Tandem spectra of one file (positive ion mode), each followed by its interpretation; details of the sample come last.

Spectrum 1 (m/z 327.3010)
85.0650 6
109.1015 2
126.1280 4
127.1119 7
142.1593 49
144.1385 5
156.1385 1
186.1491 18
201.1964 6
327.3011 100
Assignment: Likely formula C19H38N2O2 ([M+H]+, ion C19H39N2O2+). Likely class: Carboxylic acids and derivatives. Confidence 0.78. tR 7.5 min.
Assigned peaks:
  85.0650 = C5H9O+
  109.1015 = C8H13+
  126.1280 = C8H16N+
  127.1119 = C8H15O+
  142.1593 = C9H20N+
  144.1385 = C8H18NO+
  186.1491 = C10H20NO2+
  201.1964 = C11H25N2O+
  327.3011 = C19H39N2O2+ precursor

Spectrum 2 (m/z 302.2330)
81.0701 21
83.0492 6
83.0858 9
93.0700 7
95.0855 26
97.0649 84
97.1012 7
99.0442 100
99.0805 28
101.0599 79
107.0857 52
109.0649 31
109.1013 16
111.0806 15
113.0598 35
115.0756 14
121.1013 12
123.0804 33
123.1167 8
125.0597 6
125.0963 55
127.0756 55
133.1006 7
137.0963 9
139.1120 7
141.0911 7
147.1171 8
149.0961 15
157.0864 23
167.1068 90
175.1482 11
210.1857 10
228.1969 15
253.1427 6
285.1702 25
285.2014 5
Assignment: Likely formula C16H28O4 ([M+NH4]+, ion C16H32NO4+). A better scan would help confirm this. Confidence 0.85. tR 7.6 min.
Assigned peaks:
  81.0701 = C6H9+
  83.0492 = C5H7O+
  83.0858 = C6H11+
  93.0700 = C7H9+
  95.0855 = C7H11+
  97.0649 = C6H9O+
  97.1012 = C7H13+
  99.0442 = C5H7O2+
  99.0805 = C6H11O+
  101.0599 = C5H9O2+
  107.0857 = C8H11+
  109.0649 = C7H9O+
  109.1013 = C8H13+
  111.0806 = C7H11O+
  113.0598 = C6H9O2+
  115.0756 = C6H11O2+
  121.1013 = C9H13+
  123.0804 = C8H11O+
  123.1167 = C9H15+
  125.0597 = C7H9O2+
  125.0963 = C8H13O+
  127.0756 = C7H11O2+
  133.1006 = C10H13+
  137.0963 = C9H13O+
  139.1120 = C9H15O+
  141.0911 = C8H13O2+
  147.1171 = C11H15+
  149.0961 = C10H13O+
  157.0864 = C8H13O3+
  175.1482 = C13H19+
  210.1857 = C13H24NO+ (C3H8O3 lost)
  228.1969 = C13H26NO2+ (C3H6O2 lost)

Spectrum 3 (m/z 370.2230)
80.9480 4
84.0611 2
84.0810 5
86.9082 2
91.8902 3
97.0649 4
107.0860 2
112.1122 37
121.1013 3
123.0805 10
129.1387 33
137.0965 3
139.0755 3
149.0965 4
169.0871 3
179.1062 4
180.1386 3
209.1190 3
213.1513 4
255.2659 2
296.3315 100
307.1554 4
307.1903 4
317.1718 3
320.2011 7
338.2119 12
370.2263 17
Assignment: Ion formula C19H32NO6+; adduct and structure open. A better scan would help confirm this. Much of the strong signal is not assigned to this ion. tR 7.4 min.

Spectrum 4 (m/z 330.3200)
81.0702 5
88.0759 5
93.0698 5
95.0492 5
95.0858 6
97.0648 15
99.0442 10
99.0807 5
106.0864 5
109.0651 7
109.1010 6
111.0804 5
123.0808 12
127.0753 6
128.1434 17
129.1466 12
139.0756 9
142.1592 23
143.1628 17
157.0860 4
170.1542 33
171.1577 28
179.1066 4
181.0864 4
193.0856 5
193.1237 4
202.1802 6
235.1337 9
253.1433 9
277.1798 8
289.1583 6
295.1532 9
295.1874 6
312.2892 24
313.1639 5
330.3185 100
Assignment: Likely formula C19H40N2O2 ([M+H]+, ion C19H41N2O2+). What was isolated is the M+1 isotope of that ion. Confidence 0.83. tR 7.2 min.

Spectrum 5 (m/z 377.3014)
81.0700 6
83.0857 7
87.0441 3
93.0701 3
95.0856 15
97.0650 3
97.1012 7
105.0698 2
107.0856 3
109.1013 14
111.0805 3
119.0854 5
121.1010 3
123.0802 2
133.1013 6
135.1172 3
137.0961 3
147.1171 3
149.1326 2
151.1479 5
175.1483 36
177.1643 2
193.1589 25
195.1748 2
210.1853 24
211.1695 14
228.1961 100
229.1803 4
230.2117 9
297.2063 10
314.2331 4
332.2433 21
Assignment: Mass differences fit C2H7N to 332.2433. Low-mass fragments fit 151.1479 C11H19+, 133.1013 C10H13+, 109.1013 C8H13+, 97.1012 C7H13+, 95.0856 C7H11+, 83.0857 C6H11+, 81.0700 C6H9+. Ranked ion formulas (unconfirmed): C19H41N2O5+ 0.35. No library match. tR 7.0 min.

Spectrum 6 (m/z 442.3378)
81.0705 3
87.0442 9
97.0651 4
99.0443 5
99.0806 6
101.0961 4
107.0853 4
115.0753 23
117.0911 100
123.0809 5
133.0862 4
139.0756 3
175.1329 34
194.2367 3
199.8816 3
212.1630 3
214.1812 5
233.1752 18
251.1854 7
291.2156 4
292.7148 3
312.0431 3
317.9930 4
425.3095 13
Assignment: Likely PPG (7), CC(O)COC(C)COC(C)COC(C)COC(C)COC(C)COC(C)CO (C21H44O8, [M+NH4]+). Likely class: Organooxygen compounds. Confidence 0.74. tR 7.0 min.
Candidates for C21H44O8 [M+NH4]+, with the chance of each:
  PPG (7), CC(O)COC(C)COC(C)COC(C)COC(C)COC(C)COC(C)CO, p=74%
  CC(O)COCC(C)OCC(C)OCC(C)OCC(C)OCC(C)OCC(C)O, p=4%
  none of these, p=22%
Assigned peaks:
  87.0442 = C4H7O2+
  99.0443 = C5H7O2+
  99.0806 = C6H11O+
  101.0961 = C6H13O+
  115.0753 = C6H11O2+
  117.0911 = C6H13O2+
  123.0809 = C8H11O+
  175.1329 = C9H19O3+
  214.1812 = C12H24NO2+
  233.1752 = C12H25O4+
  251.1854 = C12H27O5+

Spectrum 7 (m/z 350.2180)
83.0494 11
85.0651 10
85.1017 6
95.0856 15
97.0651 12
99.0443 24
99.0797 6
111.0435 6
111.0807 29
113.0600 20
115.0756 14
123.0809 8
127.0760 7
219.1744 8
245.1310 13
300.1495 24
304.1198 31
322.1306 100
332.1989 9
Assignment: Tentative composition C16H32NO7+. This spectrum alone may not be enough to confirm it. tR 7.2 min.

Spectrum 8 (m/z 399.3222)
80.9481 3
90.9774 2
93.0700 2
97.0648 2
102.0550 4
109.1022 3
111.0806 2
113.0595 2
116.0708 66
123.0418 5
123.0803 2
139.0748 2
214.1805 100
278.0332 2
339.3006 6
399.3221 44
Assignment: Tentative composition C22H43N2O4+. Confidence 0.64. tR 7.5 min.
Assigned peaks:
  102.0550 = C4H8NO2+
  116.0708 = C5H10NO2+
  214.1805 = C12H24NO2+
  339.3006 = C20H39N2O2+ (C2H4O2 lost)
  399.3221 = C22H43N2O4+ precursor

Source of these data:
Source given for the study: Ocean Environmental Samples
Acquired on: Q Exactive
Study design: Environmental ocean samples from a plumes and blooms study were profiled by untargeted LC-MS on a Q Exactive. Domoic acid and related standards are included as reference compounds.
Method: Q Exactive LC-MS
Project: 220420 PlumesBlooms EnvMetabOrbi
MassIVE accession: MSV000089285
